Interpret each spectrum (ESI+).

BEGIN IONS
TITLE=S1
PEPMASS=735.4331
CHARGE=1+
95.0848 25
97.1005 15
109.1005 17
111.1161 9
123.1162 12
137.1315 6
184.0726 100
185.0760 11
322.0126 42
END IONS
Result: Fragments with one fitting formula: 137.1315 C10H17+, 123.1162 C9H15+, 111.1161 C8H15+, 109.1005 C8H13+, 97.1005 C7H13+, 95.0848 C7H11+. Candidate ion formulas, none certain: C46H59N2O6+ (score 0.12, explains 87%). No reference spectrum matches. RT = 61.7 min

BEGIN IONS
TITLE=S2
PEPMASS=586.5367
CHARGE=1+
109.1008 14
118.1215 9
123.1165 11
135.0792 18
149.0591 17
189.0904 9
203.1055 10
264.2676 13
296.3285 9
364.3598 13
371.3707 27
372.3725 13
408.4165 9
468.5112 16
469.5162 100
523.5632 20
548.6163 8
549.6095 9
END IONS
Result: Best ion formula, uncertain: C35H72NO5+. RT = 61.8 min

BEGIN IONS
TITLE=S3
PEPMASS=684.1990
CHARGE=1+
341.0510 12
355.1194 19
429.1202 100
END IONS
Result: Likely siloxane background ion. A better scan would help confirm this. Estimated probability 0.93. RT = 61.8 min

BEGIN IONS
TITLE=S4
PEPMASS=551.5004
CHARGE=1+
95.0849 31 C7H11+
97.1005 11 C7H13+
109.1006 24 C8H13+
111.1162 4 C8H15+
123.1163 15 C9H15+
125.1318 3 C9H17+
137.1320 8 C10H17+
151.1475 3 C11H19+
165.1633 2 C12H21+
221.2258 5 C16H29+
239.2360 24 C16H31O+
439.2010 8
495.2636 17
551.5011 100 C35H67O4+ precursor
END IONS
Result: Ion formula C35H67O4+; adduct and structure open. Estimated probability 1.00. RT = 61.8 min

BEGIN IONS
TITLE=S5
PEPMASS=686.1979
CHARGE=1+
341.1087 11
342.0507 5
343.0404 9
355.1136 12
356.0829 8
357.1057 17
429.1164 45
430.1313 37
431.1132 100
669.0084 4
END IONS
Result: Likely siloxane background ion. A better scan would help confirm this. Estimated probability 0.93. RT = 61.8 min

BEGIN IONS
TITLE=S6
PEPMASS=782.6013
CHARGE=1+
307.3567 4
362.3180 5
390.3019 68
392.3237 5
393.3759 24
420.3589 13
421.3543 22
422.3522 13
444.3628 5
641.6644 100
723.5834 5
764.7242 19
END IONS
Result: Best ion formula, uncertain: C45H85NO7P+. RT = 61.8 min

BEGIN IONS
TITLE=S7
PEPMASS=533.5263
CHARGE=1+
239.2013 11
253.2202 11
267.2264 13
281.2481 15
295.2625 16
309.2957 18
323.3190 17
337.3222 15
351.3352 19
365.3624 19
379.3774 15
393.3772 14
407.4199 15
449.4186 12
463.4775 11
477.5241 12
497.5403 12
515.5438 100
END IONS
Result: Best ion formula, uncertain: C36H69O2+. Much of the strong signal is not assigned to this ion. RT = 61.9 min

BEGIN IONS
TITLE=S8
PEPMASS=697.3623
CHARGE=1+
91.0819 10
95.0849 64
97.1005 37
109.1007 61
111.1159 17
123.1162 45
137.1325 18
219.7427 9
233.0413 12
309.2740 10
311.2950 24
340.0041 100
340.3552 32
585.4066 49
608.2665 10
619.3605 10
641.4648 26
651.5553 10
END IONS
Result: Fragments with one fitting formula: 137.1325 C10H17+, 123.1162 C9H15+, 111.1159 C8H15+, 109.1007 C8H13+, 97.1005 C7H13+, 95.0849 C7H11+. Candidate ion formulas, none certain: C36H54N2NaO10+ (score 0.09, explains 67%). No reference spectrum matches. RT = 61.9 min

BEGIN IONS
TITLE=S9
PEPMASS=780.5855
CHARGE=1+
361.2878 22 C27H37+
389.3872 9
392.3475 27
420.3623 100 C30H46N+
639.6268 5
762.6835 19
END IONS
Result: Ion formula C45H83NO7P+; adduct and structure open. Class: Glycerophospholipids. A better scan would help confirm this. Estimated probability 0.98. RT = 62.0 min

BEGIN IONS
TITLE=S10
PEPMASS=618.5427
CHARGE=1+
95.0849 59 C7H11+
97.1005 38 C7H13+
109.1005 76 C8H13+
111.1166 51 C8H15+
123.1160 58 C9H15+
137.1316 36 C10H17+
149.1324 32 C11H17+
151.1474 30 C11H19+
163.2036 29
264.2673 100 C18H34N+
313.2730 47 C19H37O3+
314.2790 36
335.2538 35
338.3780 85 C23H48N+
340.2917 30
352.3722 28
352.3927 29 C24H50N+
600.6169 65
END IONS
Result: Best ion formula, uncertain: C39H72NO4+. Estimated probability 0.83. RT = 62.1 min

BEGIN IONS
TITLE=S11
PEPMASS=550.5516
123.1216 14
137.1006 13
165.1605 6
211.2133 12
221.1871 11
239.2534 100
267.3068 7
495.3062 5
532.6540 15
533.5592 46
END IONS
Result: Best ion formula, uncertain: C36H72NO2+. A better scan would help confirm this. Much of the strong signal is not assigned to this ion. RT = 62.1 min

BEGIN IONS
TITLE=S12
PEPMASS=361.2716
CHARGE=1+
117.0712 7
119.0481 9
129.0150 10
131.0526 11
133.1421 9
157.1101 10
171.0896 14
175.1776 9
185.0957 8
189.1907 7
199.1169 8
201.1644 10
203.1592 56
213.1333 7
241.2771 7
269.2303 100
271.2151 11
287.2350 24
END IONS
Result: Ion formula C23H37O3+; adduct and structure open. Much of the strong signal is not assigned to this ion. RT = 62.2 min

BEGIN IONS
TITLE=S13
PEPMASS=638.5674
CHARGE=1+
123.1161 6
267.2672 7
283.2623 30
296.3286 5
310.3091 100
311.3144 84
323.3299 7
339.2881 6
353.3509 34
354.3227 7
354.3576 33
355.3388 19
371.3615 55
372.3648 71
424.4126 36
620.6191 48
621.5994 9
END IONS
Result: Best ion formula, uncertain: C39H76NO5+. RT = 62.3 min

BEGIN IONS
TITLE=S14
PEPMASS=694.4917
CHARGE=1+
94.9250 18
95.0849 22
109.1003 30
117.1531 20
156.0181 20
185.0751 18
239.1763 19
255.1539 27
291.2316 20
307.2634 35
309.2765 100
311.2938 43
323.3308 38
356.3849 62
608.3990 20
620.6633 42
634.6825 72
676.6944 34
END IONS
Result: Fragments with one fitting formula: 109.1003 C8H13+, 95.0849 C7H11+. No confident formula. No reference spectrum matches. RT = 62.5 min

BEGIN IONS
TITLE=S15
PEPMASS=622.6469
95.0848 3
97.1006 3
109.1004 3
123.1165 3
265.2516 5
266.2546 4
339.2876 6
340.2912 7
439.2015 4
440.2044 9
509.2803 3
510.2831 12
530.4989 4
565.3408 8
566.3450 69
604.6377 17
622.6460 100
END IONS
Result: Best ion formula, uncertain: C41H84NO2+. A better scan would help confirm this. RT = 62.5 min

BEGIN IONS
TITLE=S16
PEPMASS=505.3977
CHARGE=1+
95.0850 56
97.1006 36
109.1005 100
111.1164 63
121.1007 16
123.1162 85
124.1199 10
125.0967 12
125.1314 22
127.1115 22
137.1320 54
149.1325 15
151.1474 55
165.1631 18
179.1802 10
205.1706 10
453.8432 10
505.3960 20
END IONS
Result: Fragments with one fitting formula: 165.1631 C12H21+, 151.1474 C11H19+, 149.1325 C11H17+, 137.1320 C10H17+, 127.1115 C8H15O+, 125.1314 C9H17+, 123.1162 C9H15+, 121.1007 C9H13+, 111.1164 C8H15+, 109.1005 C8H13+, 97.1006 C7H13+, 95.0850 C7H11+. Candidate ion formulas, none certain: C28H58O5P+ (score 0.12, explains 79%). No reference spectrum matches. RT = 62.6 min

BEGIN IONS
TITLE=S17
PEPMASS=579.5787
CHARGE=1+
95.0849 31 C7H11+
97.1005 15 C7H13+
109.1008 20 C8H13+
121.1008 9 C9H13+
123.1162 16 C9H15+
135.1165 10 C10H15+
265.2683 7
266.2829 7 C18H36N+
267.2863 7
295.3098 23 C19H39N2+
296.2934 100 C19H38NO+
309.3251 16 C20H41N2+
310.3093 85 C20H40NO+
313.3199 26 C19H41N2O+
327.3352 27 C20H43N2O+
536.5743 31 C36H74NO+ loss of HNCO
537.5781 15
561.5784 8
END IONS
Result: [M+H]+ of C37H74N2O2; a weak lead is N-[2-(heptadecanoylamino)ethyl]octadecanamide, CCCCCCCCCCCCCCCCCC(=O)NCCNC(=O)CCCCCCCCCCCCCCCC or something close to it. Estimated probability 0.58. RT = 62.7 min.
Possible structures for C37H74N2O2 [M+H]+ (probability): N-[2-(heptadecanoylamino)ethyl]octadecanamide, CCCCCCCCCCCCCCCCCC(=O)NCCNC(=O)CCCCCCCCCCCCCCCC, p=0.58; N-[(octadecanoylamino)methyl]octadecanamide, CCCCCCCCCCCCCCCCCC(=O)NCNC(=O)CCCCCCCCCCCCCCCCC, p=0.04; not listed, p=0.38

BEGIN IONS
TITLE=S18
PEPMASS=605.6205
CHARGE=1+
93.0692 17 C7H9+
95.0848 100 C7H11+
96.0881 15
97.1005 73 C7H13+
107.0849 20 C8H11+
109.1005 98 C8H13+
110.1039 9
111.1162 52 C8H15+
121.1006 39 C9H13+
122.1038 14
123.1162 56 C9H15+
125.1320 16 C9H17+
135.1163 38 C10H15+
136.1196 15
137.1317 29 C10H17+
149.1319 20 C11H17+
151.1474 34 C11H19+
165.1629 13 C12H21+
END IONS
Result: Best ion formula, uncertain: C41H81O2+. Estimated probability 0.77. RT = 62.7 min

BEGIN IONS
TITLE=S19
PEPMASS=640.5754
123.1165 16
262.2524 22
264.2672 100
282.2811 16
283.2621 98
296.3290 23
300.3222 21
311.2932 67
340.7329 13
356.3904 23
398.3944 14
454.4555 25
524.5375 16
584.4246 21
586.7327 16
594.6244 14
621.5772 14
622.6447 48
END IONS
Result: Fragments with one fitting formula: 123.1165 C9H15+. Candidate ion formulas, none certain: C39H79NO3P+ (score 0.10, explains 45%). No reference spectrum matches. RT = 62.7 min

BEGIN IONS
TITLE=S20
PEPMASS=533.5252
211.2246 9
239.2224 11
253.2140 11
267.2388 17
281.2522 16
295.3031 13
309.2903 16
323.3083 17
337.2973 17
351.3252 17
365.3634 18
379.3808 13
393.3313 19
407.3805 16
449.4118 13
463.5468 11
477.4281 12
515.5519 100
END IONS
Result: Ion formula C36H69O2+; adduct and structure open. A better scan would help confirm this. Much of the strong signal is not assigned to this ion. RT = 62.9 min

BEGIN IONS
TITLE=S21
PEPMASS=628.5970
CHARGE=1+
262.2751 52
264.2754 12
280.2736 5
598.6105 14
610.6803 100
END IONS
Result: Ion formula C42H78NO2+; adduct and structure open. A better scan would help confirm this. Much of the strong signal is not assigned to this ion. RT = 62.9 min

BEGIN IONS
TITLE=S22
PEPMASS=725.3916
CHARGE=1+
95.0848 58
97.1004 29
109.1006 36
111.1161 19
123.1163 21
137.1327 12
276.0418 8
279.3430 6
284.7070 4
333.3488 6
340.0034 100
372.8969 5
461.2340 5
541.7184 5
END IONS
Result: Fragments with one fitting formula: 123.1163 C9H15+, 111.1161 C8H15+, 109.1006 C8H13+, 97.1004 C7H13+, 95.0848 C7H11+. No confident formula. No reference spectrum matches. RT = 63.0 min

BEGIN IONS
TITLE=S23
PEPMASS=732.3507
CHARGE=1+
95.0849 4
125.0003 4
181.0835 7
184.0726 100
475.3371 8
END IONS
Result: Candidate ion formulas, none certain: C36H55NNaO13+ (score 0.10, explains 63%). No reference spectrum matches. RT = 63.2 min

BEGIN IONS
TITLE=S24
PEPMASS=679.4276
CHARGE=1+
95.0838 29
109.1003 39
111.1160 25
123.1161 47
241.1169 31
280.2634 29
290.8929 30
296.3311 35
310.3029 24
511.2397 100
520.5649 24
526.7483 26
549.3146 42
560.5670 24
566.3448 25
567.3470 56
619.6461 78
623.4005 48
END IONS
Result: Fragments with one fitting formula: 123.1161 C9H15+, 111.1160 C8H15+, 109.1003 C8H13+. No confident formula. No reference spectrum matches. RT = 63.4 min

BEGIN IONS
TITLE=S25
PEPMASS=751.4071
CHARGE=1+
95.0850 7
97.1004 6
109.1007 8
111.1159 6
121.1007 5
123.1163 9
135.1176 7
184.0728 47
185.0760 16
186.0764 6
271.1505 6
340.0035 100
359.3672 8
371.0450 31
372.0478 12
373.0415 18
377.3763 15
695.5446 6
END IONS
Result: Fragments with one fitting formula: 123.1163 C9H15+, 121.1007 C9H13+, 111.1159 C8H15+, 109.1007 C8H13+, 97.1004 C7H13+, 95.0850 C7H11+. No confident formula. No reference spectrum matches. RT = 63.4 min

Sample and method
Organism: Homo sapiens
Mass spectrometer: LTQ Orbitrap Velos
Study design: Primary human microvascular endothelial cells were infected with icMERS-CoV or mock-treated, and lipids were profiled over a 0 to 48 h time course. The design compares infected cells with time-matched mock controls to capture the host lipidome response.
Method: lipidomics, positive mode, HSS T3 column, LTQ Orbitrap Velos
Time: 48 h
Treatment: icMERS-CoV infection
Extract: MPLEx chloroform phase (lipids)
Material: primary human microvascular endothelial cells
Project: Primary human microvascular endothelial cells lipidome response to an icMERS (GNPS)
Keywords: omics, lipidomics, MERS-CoV
Accession: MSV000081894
